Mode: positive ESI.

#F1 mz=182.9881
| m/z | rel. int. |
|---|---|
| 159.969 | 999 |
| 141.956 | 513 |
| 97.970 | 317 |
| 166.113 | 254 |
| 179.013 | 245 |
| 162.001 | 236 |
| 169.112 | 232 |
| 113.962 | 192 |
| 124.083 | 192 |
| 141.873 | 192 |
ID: Likely inorganic or metal-containing ion. Estimated probability 0.65. It comes off at 75 s.

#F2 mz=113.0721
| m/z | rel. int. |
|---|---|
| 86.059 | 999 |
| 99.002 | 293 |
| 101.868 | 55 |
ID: Likely formula C5H8N2O ([M+H]+, ion C5H9N2O+). This scan alone may not settle the call. Estimated probability 0.80. It comes off at 144 s.
Ranked candidates for C5H8N2O [M+H]+: morpholine-3-carbonitrile, N#CC1COCCN1 13% | other 87%
Peaks: 86.059 = C4H8NO+ (loss of HCN)

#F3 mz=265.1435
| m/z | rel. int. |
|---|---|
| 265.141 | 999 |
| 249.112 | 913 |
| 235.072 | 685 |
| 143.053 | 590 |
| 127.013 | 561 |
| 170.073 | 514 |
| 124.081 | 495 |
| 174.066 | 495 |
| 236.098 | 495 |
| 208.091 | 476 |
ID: Best ion formula, uncertain: C15H21O4+. Much of the strong signal is not assigned to this ion. It comes off at 177 s.

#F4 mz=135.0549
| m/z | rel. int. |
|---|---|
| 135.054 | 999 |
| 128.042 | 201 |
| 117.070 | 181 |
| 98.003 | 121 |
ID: Best ion formula, uncertain: C7H7N2O+. It comes off at 235 s.

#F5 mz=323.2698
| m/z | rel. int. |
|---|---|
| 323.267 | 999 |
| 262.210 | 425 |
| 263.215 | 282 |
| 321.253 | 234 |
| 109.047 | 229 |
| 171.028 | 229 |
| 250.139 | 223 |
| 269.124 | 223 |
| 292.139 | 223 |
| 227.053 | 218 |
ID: Best ion formula, uncertain: C17H36N2NaO2+. This ion alone may not settle the call. Much of the strong signal is not assigned to this ion. It comes off at 289 s.

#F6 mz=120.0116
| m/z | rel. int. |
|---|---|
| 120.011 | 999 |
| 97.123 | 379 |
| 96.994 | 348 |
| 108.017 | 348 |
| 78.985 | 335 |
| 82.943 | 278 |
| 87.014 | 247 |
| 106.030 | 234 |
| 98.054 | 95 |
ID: Best ion formula, uncertain: C3H6NO2S+. Much of the strong signal is not assigned to this ion. It comes off at 292 s.

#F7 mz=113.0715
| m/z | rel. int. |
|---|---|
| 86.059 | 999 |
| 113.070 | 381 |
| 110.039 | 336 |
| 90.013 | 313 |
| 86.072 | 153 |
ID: Best ion formula, uncertain: C5H9N2O+. Estimated probability 0.51. It comes off at 296 s.
Peaks: 86.059 = C4H8NO+ (loss of HCN) | 113.070 = C5H9N2O+ (precursor)

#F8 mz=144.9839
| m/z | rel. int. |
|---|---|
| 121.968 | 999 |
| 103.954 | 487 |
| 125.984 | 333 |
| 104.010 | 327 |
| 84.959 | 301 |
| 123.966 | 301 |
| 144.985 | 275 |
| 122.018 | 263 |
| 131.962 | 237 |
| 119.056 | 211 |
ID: Likely inorganic or metal-containing ion. Estimated probability 0.65. It comes off at 347 s.

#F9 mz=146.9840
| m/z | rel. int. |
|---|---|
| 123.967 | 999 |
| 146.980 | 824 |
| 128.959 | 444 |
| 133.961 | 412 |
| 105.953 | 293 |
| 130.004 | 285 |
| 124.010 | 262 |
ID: Likely inorganic or metal-containing ion. Estimated probability 0.65. It comes off at 370 s.

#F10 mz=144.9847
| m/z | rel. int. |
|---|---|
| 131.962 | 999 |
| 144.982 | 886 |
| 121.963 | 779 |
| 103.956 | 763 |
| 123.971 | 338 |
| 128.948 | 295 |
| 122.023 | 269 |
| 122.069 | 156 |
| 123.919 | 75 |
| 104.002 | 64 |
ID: Likely inorganic or metal-containing ion. Estimated probability 0.65. It comes off at 416 s.

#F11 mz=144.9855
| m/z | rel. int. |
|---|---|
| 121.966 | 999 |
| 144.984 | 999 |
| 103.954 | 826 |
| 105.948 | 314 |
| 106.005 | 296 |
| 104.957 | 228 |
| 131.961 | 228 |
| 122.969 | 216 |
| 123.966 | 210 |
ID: Likely inorganic or metal-containing ion. Estimated probability 0.65. It comes off at 420 s.

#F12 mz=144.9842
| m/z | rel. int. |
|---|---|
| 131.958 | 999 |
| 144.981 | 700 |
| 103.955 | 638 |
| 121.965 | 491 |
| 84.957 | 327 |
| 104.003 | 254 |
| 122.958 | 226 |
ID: Likely inorganic or metal-containing ion. Estimated probability 0.80. It comes off at 425 s.

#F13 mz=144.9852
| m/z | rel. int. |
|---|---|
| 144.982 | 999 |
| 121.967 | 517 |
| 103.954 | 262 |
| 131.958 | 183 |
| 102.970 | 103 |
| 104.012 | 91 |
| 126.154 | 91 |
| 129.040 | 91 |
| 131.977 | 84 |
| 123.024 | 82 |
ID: Likely inorganic or metal-containing ion. Estimated probability 0.65. It comes off at 426 s.

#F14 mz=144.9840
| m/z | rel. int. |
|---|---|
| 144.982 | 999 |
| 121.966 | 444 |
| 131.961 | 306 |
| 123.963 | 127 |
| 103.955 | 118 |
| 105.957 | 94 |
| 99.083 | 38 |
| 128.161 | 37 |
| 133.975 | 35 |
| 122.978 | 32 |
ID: Likely inorganic or metal-containing ion. Estimated probability 0.80. It comes off at 458 s.

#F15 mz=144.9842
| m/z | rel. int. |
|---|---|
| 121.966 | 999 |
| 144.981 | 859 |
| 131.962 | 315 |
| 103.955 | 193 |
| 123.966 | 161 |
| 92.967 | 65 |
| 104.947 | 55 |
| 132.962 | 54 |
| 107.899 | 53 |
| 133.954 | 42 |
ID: Likely inorganic or metal-containing ion. This scan alone may not settle the call. Estimated probability 0.76. It comes off at 460 s.

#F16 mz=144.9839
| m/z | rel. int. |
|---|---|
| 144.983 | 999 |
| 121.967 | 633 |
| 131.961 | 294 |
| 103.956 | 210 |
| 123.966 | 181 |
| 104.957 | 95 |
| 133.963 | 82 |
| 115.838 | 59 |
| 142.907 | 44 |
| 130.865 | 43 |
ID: Likely inorganic or metal-containing ion. This scan alone may not settle the call. Estimated probability 0.75. It comes off at 461 s.

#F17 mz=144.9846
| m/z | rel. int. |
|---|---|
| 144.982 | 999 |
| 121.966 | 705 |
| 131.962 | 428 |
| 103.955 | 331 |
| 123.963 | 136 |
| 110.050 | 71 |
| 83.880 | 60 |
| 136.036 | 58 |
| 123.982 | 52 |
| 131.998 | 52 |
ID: Likely inorganic or metal-containing ion. Estimated probability 0.80. It comes off at 464 s.

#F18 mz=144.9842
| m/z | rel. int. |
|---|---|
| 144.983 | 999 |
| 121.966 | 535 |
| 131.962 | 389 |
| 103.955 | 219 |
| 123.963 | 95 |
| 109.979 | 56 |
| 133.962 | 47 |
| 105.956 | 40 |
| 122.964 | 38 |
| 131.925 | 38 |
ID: Likely chromium adduct ion: CrC2H7NO3+. Estimated probability 0.86. It comes off at 468 s.

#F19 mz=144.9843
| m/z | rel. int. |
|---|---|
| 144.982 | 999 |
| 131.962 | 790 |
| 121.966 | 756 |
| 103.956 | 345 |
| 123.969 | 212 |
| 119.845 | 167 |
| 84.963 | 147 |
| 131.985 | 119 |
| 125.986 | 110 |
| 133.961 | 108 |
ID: Likely chromium adduct ion: CrC2H7NO3+. This scan alone may not settle the call. Estimated probability 0.83. It comes off at 471 s.

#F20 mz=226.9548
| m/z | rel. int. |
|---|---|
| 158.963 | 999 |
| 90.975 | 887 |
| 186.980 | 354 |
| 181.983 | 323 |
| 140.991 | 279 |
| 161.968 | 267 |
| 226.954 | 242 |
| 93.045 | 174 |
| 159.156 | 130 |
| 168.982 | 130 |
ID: Likely inorganic or metal-containing ion. Estimated probability 0.80. It comes off at 508 s.

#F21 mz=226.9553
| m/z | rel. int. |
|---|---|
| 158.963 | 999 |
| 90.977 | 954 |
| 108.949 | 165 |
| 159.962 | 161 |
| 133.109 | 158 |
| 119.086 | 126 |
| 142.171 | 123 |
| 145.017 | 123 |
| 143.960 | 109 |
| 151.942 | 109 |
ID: Likely inorganic or metal-containing ion. Estimated probability 0.65. It comes off at 515 s.

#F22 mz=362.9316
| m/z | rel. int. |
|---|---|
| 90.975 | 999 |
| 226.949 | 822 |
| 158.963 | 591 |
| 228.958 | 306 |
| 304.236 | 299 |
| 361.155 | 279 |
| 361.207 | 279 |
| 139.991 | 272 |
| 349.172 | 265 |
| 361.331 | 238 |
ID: Likely inorganic or metal-containing ion. This scan alone may not settle the call. Estimated probability 0.70. It comes off at 520 s.

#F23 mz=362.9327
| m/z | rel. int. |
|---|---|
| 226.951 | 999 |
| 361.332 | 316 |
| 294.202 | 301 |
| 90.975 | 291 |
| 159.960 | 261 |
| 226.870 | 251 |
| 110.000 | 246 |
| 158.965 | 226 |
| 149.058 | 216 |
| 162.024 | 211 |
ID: Likely inorganic or metal-containing ion. This scan alone may not settle the call. Estimated probability 0.72. It comes off at 528 s.

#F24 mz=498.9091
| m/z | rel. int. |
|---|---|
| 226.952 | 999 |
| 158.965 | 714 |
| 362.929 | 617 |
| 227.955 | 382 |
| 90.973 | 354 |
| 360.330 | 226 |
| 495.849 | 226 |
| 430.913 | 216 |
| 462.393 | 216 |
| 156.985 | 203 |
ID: Likely inorganic or metal-containing ion. Estimated probability 0.65. It comes off at 533 s.

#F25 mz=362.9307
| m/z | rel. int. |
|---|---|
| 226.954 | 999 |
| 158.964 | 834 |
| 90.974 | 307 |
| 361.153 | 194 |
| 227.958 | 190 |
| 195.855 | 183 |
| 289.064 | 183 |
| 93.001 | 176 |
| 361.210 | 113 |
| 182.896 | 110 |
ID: Likely inorganic or metal-containing ion. Estimated probability 0.80. It comes off at 536 s.

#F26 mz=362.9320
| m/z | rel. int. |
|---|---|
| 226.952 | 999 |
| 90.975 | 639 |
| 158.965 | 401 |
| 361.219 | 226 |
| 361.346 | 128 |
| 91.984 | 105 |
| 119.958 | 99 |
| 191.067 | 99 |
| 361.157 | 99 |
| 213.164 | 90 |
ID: Likely inorganic or metal-containing ion. Estimated probability 0.65. It comes off at 537 s.

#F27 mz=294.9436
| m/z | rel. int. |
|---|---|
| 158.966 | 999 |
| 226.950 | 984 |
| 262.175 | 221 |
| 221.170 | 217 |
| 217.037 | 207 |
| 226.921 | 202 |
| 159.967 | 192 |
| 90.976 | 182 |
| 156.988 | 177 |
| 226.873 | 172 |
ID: Likely inorganic or metal-containing ion. Estimated probability 0.65. It comes off at 537 s.

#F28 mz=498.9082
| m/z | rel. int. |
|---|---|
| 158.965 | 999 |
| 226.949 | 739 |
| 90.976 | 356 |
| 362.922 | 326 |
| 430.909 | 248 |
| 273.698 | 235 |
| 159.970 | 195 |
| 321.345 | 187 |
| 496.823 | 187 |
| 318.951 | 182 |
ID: Likely inorganic or metal-containing ion. Estimated probability 0.65. It comes off at 537 s.

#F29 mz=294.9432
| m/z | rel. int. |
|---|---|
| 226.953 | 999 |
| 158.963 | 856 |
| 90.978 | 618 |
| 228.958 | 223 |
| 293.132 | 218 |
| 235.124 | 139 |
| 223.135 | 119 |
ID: Likely inorganic or metal-containing ion. Estimated probability 0.80. It comes off at 542 s.

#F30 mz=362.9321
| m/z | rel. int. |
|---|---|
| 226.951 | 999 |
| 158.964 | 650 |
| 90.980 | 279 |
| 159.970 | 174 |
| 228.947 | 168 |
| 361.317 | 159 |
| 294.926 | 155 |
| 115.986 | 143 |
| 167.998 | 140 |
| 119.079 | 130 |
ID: Likely inorganic or metal-containing ion. Estimated probability 0.65. It comes off at 543 s.

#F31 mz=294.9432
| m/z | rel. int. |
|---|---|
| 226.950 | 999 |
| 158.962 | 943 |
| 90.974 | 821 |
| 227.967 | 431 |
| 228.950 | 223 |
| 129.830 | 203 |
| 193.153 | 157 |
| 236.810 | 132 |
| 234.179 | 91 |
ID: Likely inorganic or metal-containing ion. Estimated probability 0.80. It comes off at 543 s.

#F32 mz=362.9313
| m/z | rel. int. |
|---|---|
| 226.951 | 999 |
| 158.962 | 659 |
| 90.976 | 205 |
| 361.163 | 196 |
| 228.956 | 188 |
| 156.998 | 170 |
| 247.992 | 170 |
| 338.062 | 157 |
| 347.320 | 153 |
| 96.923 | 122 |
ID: Likely inorganic or metal-containing ion. Estimated probability 0.80. It comes off at 544 s.

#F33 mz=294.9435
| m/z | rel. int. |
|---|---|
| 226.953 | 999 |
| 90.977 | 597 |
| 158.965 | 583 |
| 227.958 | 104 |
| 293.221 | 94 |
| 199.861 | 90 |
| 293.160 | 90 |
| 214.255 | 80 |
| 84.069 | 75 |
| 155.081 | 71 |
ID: Likely inorganic or metal-containing ion. Estimated probability 0.80. It comes off at 560 s.

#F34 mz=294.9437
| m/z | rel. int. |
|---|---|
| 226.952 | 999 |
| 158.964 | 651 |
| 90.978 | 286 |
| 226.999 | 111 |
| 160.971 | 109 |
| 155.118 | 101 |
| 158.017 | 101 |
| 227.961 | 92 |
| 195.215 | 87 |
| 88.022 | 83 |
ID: Likely inorganic or metal-containing ion. Estimated probability 0.80. It comes off at 561 s.

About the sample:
Species: Homo sapiens
Instrument: maXis
Material: swab of mobile phone surface
Method: C18 reverse phase, ESI positive, maXis
Extract: ethanol-water (1:1)
Project: Trace detection of skin molecules on objects Volunteers 12-39 MS/MS Data
